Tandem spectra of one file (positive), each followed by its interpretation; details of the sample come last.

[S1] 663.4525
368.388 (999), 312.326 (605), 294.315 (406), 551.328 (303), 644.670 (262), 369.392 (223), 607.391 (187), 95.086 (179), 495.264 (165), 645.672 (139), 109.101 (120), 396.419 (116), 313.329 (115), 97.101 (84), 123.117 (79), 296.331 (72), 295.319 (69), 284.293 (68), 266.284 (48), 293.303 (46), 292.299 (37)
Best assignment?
Likely formula C42H63O4P ([M+H]+, ion C42H64O4P+). Eluted at 63.8 min.

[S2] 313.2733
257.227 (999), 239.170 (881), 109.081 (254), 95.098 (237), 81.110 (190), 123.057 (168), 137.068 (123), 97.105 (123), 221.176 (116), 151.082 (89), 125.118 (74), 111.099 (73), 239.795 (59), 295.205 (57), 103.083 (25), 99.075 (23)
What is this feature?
Best ion formula, uncertain: C19H37O3+. Much of the strong signal is not assigned to this ion. Eluted at 64.0 min.

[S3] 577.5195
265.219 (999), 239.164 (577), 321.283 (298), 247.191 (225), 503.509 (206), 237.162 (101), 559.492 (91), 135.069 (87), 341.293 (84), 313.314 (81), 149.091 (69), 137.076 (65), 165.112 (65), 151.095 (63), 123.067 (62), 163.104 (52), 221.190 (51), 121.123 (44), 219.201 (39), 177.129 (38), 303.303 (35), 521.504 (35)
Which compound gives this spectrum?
Best ion formula, uncertain: C37H69O4+. A better scan would help confirm this. Eluted at 64.1 min.

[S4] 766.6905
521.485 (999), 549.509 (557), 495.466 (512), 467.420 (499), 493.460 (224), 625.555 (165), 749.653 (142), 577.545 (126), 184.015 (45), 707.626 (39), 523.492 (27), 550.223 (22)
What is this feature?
Composition C47H92NO6+; not identified further. A better scan would help confirm this. Eluted at 64.2 min.

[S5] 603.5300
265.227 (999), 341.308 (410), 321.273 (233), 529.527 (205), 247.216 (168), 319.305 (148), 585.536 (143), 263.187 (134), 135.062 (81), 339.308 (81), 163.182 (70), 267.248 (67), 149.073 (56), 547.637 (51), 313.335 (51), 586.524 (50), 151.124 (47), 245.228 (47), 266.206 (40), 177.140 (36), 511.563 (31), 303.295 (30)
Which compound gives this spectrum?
Composition C39H71O4+; not identified further. A better scan would help confirm this. Much of the strong signal is not assigned to this ion. Eluted at 64.4 min.

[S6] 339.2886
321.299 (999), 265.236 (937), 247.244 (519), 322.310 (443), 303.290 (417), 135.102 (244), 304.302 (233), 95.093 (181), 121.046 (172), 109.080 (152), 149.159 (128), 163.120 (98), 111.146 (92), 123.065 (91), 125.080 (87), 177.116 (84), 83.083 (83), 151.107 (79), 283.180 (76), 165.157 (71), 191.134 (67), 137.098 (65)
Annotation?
Best ion formula, uncertain: C21H39O3+. Much of the strong signal is not assigned to this ion. Eluted at 65.1 min.

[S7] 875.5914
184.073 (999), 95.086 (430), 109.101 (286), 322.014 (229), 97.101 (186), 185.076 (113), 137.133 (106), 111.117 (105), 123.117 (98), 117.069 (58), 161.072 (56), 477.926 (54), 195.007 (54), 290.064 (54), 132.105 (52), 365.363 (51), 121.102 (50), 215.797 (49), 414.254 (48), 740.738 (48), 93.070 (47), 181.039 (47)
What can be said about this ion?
By mass alone: 137.133 C10H17+, 123.117 C9H15+, 121.102 C9H13+, 111.117 C8H15+, 109.101 C8H13+, 97.101 C7H13+, 95.086 C7H11+. Eluted at 65.4 min.

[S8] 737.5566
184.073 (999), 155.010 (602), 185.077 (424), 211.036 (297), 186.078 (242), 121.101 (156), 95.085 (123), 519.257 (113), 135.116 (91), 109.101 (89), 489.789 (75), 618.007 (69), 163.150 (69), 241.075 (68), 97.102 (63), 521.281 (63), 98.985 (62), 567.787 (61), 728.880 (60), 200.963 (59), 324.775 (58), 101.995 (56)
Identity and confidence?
Assigned ions: 184.073 C5H15NO4P+, 155.010 C3H8O5P+. Probably SM 37:5;O2, C42H77N2O6P, as [M+H]+. Estimated probability 0.73. Eluted at 65.4 min.

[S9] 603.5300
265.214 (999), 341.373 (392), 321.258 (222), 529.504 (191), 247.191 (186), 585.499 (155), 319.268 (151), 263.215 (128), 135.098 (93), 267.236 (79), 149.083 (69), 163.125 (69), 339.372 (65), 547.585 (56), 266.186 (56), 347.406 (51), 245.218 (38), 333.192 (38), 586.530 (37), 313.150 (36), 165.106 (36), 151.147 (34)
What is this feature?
Composition C39H71O4+; not identified further. A better scan would help confirm this. Eluted at 65.5 min.

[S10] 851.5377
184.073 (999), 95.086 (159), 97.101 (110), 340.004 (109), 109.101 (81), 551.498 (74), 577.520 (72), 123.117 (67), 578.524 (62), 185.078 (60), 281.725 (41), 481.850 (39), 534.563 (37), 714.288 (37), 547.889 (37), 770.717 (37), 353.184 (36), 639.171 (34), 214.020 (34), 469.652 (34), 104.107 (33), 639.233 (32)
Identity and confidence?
By mass alone: 123.117 C9H15+, 109.101 C8H13+, 97.101 C7H13+, 95.086 C7H11+. Eluted at 65.6 min.

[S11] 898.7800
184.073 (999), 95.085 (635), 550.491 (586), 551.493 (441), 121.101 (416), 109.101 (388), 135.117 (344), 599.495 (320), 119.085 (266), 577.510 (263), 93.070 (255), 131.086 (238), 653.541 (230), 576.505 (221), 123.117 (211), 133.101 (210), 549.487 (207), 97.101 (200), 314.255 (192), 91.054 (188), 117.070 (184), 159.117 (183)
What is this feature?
By mass alone: 135.117 C10H15+, 131.086 C10H11+, 123.117 C9H15+, 121.101 C9H13+, 119.085 C9H11+, 109.101 C8H13+, 95.085 C7H11+, 93.070 C7H9+. Eluted at 65.8 min.

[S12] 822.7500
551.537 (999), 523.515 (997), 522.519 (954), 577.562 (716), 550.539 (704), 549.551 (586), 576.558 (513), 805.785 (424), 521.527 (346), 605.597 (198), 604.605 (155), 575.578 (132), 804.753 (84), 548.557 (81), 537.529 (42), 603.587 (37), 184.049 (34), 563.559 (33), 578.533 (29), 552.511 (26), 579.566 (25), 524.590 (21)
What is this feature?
Composition C51H100NO6+; not identified further. A better scan would help confirm this. Eluted at 65.8 min.

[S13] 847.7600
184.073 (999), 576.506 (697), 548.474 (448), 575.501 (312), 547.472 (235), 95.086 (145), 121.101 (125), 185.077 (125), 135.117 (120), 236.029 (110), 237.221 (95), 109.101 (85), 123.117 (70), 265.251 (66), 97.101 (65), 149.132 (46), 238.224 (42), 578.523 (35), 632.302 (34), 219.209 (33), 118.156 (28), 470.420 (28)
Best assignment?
By mass alone: 135.117 C10H15+, 123.117 C9H15+, 121.101 C9H13+, 109.101 C8H13+, 97.101 C7H13+, 95.086 C7H11+. Eluted at 65.9 min.

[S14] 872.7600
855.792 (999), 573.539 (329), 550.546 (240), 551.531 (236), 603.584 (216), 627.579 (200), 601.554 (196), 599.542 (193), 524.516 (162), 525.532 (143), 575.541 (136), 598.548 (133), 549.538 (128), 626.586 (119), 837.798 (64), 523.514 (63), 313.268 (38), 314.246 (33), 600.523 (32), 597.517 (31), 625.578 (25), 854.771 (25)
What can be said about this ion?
Best ion formula, uncertain: C55H100NO6+. What was isolated is the M+2 isotope of that ion. Eluted at 65.9 min.

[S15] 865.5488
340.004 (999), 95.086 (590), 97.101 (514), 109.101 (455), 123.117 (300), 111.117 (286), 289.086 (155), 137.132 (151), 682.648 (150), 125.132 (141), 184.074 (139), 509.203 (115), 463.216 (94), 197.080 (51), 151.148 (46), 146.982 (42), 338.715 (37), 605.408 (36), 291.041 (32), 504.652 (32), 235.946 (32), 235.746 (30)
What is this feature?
By mass alone: 137.132 C10H17+, 125.132 C9H17+, 123.117 C9H15+, 111.117 C8H15+, 109.101 C8H13+, 97.101 C7H13+, 95.086 C7H11+. Eluted at 66.1 min.

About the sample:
Organism or sample type: Homo sapiens
Instrument: LTQ Orbitrap Velos
Preparation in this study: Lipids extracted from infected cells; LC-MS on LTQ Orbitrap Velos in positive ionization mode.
Strain: 2B4
Method: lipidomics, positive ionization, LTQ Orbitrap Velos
Dose: MOI 5
Material: cells
Treatment: mock infection
Time: 72 h post-infection
Data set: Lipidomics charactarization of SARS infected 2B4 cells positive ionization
Keywords: proteomics
MassIVE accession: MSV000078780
